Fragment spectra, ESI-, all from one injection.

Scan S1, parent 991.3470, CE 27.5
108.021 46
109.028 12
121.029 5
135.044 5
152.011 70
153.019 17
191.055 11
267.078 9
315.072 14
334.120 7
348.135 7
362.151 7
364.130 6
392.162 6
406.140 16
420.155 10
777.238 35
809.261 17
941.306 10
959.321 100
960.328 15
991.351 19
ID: Precursor loses CH4O to 959.321. Low-mass fragments fit 108.021 C4H2N3O-.

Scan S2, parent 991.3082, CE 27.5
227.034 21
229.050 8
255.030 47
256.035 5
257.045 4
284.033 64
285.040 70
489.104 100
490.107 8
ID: Ion formula probably C46H55O24-. Estimated probability 0.51.
Peak assignments: m/z 227.034 C13H7O4-; m/z 257.045 C14H9O5-; m/z 284.033 C15H8O6-•; m/z 285.040 C15H9O6-; m/z 489.104 C23H21O12-

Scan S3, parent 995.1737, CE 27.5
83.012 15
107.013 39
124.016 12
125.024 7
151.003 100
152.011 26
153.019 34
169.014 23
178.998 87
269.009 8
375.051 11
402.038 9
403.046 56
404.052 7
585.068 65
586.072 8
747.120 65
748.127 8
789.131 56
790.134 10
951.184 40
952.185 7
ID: C45H39O26-; most likely C45H40O26 as [M-H]-. No structure assigned. Estimated probability 0.79.
Peak assignments: m/z 169.014 C7H5O5-; m/z 375.051 C21H11O7-; m/z 585.068 C30H17O13-; m/z 747.120 C36H27O18-; m/z 789.131 C38H29O19-; m/z 951.184 C44H39O24-

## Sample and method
Source given for the study: Morus alba
MS platform: Q Exactive
Data set: Reference metabolome of Morus alba, several tissues, redundant spectra removed
